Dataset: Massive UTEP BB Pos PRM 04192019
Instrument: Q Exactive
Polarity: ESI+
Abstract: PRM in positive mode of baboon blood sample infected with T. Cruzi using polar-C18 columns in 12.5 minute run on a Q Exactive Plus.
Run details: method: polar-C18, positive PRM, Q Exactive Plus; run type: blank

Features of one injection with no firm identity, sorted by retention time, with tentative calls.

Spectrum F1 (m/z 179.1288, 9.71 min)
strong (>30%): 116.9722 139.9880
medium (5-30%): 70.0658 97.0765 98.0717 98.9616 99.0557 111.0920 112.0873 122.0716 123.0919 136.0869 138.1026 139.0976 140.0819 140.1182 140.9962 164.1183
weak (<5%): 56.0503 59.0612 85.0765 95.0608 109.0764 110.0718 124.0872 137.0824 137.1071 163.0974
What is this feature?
Ion formula probably C9H15N4+. This ion alone may not settle the call. Much of the strong signal is not assigned to this ion.

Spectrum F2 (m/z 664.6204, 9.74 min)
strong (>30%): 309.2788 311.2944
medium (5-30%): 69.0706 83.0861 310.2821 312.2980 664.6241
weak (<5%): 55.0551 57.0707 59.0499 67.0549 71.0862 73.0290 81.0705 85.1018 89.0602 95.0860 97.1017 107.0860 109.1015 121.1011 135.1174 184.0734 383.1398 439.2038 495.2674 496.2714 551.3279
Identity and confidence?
C42H82NO4+; most likely C42H82NO4 as [M]+. No structure assigned.
Peaks:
  69.0706 C5H9+
  83.0861 C6H11+
  95.0860 C7H11+
  97.1017 C7H13+
  309.2788 C20H37O2+
  311.2944 C20H39O2+
  664.6241 precursor
Candidates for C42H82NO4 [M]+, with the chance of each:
  CCCCCCCCC=CCCCCCCCC(=O)OCC[N+](C)(C)CCOC(=O)CCCCCCCCCCCCCCCCC (in silico), p=0.21
  other, p=0.79

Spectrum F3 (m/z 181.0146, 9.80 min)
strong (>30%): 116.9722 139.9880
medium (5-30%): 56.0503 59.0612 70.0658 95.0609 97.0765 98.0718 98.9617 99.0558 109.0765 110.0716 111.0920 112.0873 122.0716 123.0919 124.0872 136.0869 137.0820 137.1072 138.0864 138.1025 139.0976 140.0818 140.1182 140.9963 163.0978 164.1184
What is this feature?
Likely nickel adduct ion: NiC6H9N3+.

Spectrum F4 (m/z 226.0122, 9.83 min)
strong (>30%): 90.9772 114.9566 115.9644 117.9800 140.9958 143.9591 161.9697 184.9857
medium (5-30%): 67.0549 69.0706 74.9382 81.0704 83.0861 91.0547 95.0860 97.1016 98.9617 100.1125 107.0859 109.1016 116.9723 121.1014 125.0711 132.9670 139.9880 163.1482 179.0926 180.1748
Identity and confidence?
Unknown.

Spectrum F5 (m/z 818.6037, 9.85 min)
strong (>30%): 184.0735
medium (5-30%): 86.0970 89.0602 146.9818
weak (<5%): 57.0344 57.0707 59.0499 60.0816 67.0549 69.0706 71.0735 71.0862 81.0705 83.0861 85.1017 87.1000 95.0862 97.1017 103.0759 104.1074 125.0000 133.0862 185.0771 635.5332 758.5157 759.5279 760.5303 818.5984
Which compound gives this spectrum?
C48H85NO7P+; most likely C48H84NO7P as [M+H]+. No structure assigned.
Peaks:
  57.0707 C4H9+
  86.0970 C5H12N+
  125.0000 C2H6O4P+
  184.0735 C5H15NO4P+

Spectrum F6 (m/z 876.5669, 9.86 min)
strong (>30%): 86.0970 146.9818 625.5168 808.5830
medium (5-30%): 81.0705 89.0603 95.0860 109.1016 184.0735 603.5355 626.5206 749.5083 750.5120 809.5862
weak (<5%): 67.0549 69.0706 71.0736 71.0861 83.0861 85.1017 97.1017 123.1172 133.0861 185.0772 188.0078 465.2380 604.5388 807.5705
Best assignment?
Fragments with one fitting formula: 109.1016 C8H13+, 95.0860 C7H11+, 89.0603 C4H9O2+, 86.0970 C5H12N+, 81.0705 C6H9+.

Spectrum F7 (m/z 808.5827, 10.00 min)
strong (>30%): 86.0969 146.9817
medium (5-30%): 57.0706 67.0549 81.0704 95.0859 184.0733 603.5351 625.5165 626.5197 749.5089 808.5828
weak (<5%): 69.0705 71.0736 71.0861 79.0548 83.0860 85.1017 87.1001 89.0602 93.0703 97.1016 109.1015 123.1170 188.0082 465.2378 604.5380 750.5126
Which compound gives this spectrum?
C44H84NNaO8P+; most likely C44H84NO8P as [M+Na]+. No structure assigned. Likely class: Glycerophospholipids.
Peaks:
  57.0706 C4H9+
  67.0549 C5H7+
  71.0861 C5H11+
  81.0704 C6H9+
  86.0969 C5H12N+
  95.0859 C7H11+
  109.1015 C8H13+
  146.9817 C2H5NaO4P+
  749.5089 C41H75NaO8P+ loss of C3H9N
  808.5828 precursor

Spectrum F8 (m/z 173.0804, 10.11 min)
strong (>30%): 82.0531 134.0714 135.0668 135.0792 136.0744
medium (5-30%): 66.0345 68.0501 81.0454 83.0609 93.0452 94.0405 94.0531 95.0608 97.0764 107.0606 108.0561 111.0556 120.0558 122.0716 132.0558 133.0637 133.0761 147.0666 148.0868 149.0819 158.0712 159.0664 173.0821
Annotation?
Fragments with one fitting formula: 158.0712 C9H8N3+, 134.0714 C7H8N3+, 132.0558 C7H6N3+, 122.0716 C6H8N3+, 120.0558 C6H6N3+, 111.0556 C5H7N2O+, 107.0606 C6H7N2+, 97.0764 C5H9N2+, 95.0608 C5H7N2+, 93.0452 C5H5N2+, 83.0609 C4H7N2+, 81.0454 C4H5N2+, 68.0501 C4H6N+, 66.0345 C4H4N+.

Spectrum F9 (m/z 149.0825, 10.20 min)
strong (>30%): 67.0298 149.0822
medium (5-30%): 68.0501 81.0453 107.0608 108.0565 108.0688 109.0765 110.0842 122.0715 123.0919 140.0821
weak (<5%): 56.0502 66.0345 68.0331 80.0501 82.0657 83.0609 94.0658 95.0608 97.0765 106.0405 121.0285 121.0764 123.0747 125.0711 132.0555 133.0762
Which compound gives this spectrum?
C7H9N4+; most likely C7H8N4 as [M+H]+. No structure assigned.
Peaks:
  66.0345 C4H4N+ loss of C3H5N3
  67.0298 C3H3N2+ loss of C4H6N2
  68.0501 C4H6N+ loss of C3H3N3
  80.0501 C5H6N+ loss of C2H3N3
  81.0453 C4H5N2+ loss of C3H4N2
  82.0657 C5H8N+ loss of C2HN3
  83.0609 C4H7N2+ loss of C3H2N2
  95.0608 C5H7N2+ loss of C2H2N2
  106.0405 C5H4N3+ loss of C2H5N
  107.0608 C6H7N2+ loss of CH2N2
  108.0565 C5H6N3+ loss of C2H3N
  108.0688 C6H8N2+•
  109.0765 C6H9N2+ loss of CN2
  122.0715 C6H8N3+ loss of HCN
  149.0822 precursor
Candidates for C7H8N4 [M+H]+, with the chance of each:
  (4,6-Dimethylpyrimidin-2-yl)cyanamide, Cc1cc(C)nc(NC#N)n1, p=0.09
  (2,6-dimethylpyrimidin-4-yl)cyanamide, Cc1cc(NC#N)nc(C)n1, p=0.09
  5,7-dimethyl-[1,2,4]triazolo[1,5-a]pyrimidine, Cc1cc(C)n2ncnc2n1, p=0.06
  other, p=0.76

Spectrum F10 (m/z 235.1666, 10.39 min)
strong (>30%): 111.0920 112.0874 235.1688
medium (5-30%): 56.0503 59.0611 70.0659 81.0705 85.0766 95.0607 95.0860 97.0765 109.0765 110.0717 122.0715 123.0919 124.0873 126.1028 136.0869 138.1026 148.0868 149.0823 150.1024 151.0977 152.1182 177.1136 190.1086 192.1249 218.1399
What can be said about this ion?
Ion formula probably C11H19N6+. This ion alone may not settle the call.
Peaks:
  56.0503 C3H6N+ loss of C8H13N5
  59.0611 C2H7N2+ loss of C9H12N4
  70.0659 C4H8N+ loss of C7H11N5
  81.0705 C6H9+ loss of C5H10N6
  85.0766 C4H9N2+ loss of C7H10N4
  95.0607 C5H7N2+ loss of C6H12N4
  95.0860 C7H11+ loss of C4H8N6
  97.0765 C5H9N2+ loss of C6H10N4
  109.0765 C6H9N2+ loss of C5H10N4
  110.0717 C5H8N3+ loss of C6H11N3
  111.0920 C6H11N2+ loss of C5H8N4
  112.0874 C5H10N3+ loss of C6H9N3
  122.0715 C6H8N3+ loss of C5H11N3
  123.0919 C7H11N2+ loss of C4H8N4
  124.0873 C6H10N3+ loss of C5H9N3
  126.1028 C6H12N3+ loss of C5H7N3
  136.0869 C7H10N3+ loss of C4H9N3
  138.1026 C7H12N3+ loss of C4H7N3
  148.0868 C8H10N3+ loss of C3H9N3
  149.0823 C7H9N4+ loss of C4H10N2
  150.1024 C8H12N3+ loss of C3H7N3
  151.0977 C7H11N4+ loss of C4H8N2
  152.1182 C8H14N3+ loss of C3H5N3
  190.1086 C9H12N5+ loss of C2H7N
  192.1249 C9H14N5+ loss of C2H5N
  218.1399 C11H16N5+ loss of NH3
  235.1688 precursor

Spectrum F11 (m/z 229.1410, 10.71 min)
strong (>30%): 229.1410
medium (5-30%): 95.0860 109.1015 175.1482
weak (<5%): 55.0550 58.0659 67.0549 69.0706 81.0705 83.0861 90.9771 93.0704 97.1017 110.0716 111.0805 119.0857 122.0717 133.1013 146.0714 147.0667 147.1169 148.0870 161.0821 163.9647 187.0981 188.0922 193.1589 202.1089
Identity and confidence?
Fragments with one fitting formula: 148.0870 C8H10N3+, 122.0717 C6H8N3+, 110.0716 C5H8N3+.

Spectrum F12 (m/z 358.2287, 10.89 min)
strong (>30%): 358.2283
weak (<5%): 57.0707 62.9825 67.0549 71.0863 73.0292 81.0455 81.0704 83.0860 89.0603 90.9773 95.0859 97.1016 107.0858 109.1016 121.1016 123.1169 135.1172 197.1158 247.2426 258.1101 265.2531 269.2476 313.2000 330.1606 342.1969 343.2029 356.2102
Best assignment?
Fragments with one fitting formula: 135.1172 C10H15+, 123.1169 C9H15+, 121.1016 C9H13+, 109.1016 C8H13+, 107.0858 C8H11+, 97.1016 C7H13+, 95.0859 C7H11+, 89.0603 C4H9O2+, 83.0860 C6H11+, 81.0704 C6H9+, 81.0455 C4H5N2+, 73.0292 C3H5O2+, 71.0863 C5H11+, 67.0549 C5H7+, 57.0707 C4H9+.

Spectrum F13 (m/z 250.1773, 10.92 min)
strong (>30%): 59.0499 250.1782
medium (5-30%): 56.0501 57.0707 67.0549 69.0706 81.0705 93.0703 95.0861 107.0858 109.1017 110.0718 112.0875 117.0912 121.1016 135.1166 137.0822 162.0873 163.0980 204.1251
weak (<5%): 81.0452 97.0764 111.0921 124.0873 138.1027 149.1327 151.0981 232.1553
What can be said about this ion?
Fragments with one fitting formula: 109.1017 C8H13+, 95.0861 C7H11+, 81.0705 C6H9+, 69.0706 C5H9+, 67.0549 C5H7+, 59.0499 C3H7O+, 57.0707 C4H9+, 56.0501 C3H6N+.

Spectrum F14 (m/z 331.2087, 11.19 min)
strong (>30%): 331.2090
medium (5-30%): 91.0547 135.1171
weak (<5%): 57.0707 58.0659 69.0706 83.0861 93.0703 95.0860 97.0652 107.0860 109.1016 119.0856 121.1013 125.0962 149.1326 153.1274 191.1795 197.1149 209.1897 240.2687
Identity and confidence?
Fragments with one fitting formula: 149.1326 C11H17+, 135.1171 C10H15+, 121.1013 C9H13+, 119.0856 C9H11+, 109.1016 C8H13+, 107.0860 C8H11+, 97.0652 C6H9O+, 95.0860 C7H11+, 93.0703 C7H9+, 91.0547 C7H7+, 83.0861 C6H11+, 69.0706 C5H9+, 58.0659 C3H8N+, 57.0707 C4H9+.

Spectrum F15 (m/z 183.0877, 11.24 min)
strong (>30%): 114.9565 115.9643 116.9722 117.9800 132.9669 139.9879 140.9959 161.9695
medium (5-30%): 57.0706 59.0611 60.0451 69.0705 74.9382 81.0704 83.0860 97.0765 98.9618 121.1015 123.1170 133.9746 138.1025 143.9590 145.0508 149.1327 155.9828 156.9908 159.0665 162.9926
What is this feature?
Ion formula probably C7H11N4O2+. May be an in-source fragment. Much of the strong signal is not assigned to this ion.

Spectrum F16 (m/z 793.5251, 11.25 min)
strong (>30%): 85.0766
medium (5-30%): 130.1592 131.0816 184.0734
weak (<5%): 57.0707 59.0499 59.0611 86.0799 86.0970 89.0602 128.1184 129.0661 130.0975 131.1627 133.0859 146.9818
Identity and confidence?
Fragments with one fitting formula: 131.0816 C5H11N2O2+, 130.1592 C8H20N+, 85.0766 C4H9N2+.

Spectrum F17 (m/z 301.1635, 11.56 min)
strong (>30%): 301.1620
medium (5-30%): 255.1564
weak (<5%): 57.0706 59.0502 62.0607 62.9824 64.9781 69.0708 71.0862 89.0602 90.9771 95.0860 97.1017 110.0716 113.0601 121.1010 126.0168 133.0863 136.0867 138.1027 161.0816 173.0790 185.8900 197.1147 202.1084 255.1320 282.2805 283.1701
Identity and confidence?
Ranked ion formulas (unconfirmed): C11H21N6O4+ (score 0.18, explains 83%). Mass differences fit C6H12O6 to 121.1010. Fragments with one fitting formula: 138.1027 C7H12N3+, 136.0867 C7H10N3+, 121.1010 C9H13+, 113.0601 C6H9O2+, 110.0716 C5H8N3+, 97.1017 C7H13+, 95.0860 C7H11+, 89.0602 C4H9O2+, 71.0862 C5H11+, 69.0708 C5H9+, 62.0607 C2H8NO+, 57.0706 C4H9+.

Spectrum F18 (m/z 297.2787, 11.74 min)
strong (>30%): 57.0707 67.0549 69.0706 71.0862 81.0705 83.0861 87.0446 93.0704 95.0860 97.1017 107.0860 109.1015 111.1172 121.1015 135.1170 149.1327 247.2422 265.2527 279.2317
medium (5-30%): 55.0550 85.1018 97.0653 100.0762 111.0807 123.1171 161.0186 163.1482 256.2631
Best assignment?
Tentatively the lipid FA 18:1 methyl ester (C19H36O2, [M+H]+).
Peaks:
  55.0550 C4H7+
  57.0707 C4H9+
  67.0549 C5H7+
  69.0706 C5H9+
  71.0862 C5H11+
  81.0705 C6H9+
  83.0861 C6H11+
  85.1018 C6H13+
  87.0446 C4H7O2+
  93.0704 C7H9+
  95.0860 C7H11+
  97.0653 C6H9O+
  97.1017 C7H13+
  107.0860 C8H11+ loss of C11H26O2
  109.1015 C8H13+ loss of C11H24O2
  111.0807 C7H11O+ loss of C12H26O
  111.1172 C8H15+ loss of C11H22O2
  121.1015 C9H13+ loss of C10H24O2
  123.1171 C9H15+ loss of C10H22O2
  135.1170 C10H15+ loss of C9H22O2
  149.1327 C11H17+ loss of C8H20O2
  163.1482 C12H19+ loss of C7H18O2
  247.2422 C18H31+ loss of CH6O2
  265.2527 C18H33O+ loss of CH4O

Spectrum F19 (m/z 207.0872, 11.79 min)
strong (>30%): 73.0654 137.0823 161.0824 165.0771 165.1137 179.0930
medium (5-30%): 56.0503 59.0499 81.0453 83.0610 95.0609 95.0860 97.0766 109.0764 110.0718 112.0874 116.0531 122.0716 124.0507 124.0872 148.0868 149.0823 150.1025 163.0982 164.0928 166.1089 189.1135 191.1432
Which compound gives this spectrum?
Ion formula probably C9H11N4O2+.
Peaks:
  56.0503 C3H6N+ loss of C6H5N3O2
  59.0499 C3H7O+ loss of C6H4N4O
  81.0453 C4H5N2+ loss of C5H6N2O2
  83.0610 C4H7N2+ loss of C5H4N2O2
  95.0609 C5H7N2+ loss of C4H4N2O2
  95.0860 C7H11+ loss of C2N4O2
  97.0766 C5H9N2+ loss of C4H2N2O2
  109.0764 C6H9N2+ loss of C3H2N2O2
  110.0718 C5H8N3+ loss of C4H3NO2
  122.0716 C6H8N3+ loss of C3H3NO2
  124.0507 C5H6N3O+ loss of C4H5NO
  124.0872 C6H10N3+ loss of C3HNO2
  137.0823 C6H9N4+ loss of C3H2O2
  148.0868 C8H10N3+ loss of CHNO2
  149.0823 C7H9N4+ loss of C2H2O2
  161.0824 C8H9N4+ loss of CH2O2
  163.0982 C8H11N4+ loss of CO2
  165.0771 C7H9N4O+ loss of C2H2O
  179.0930 C8H11N4O+ loss of CO
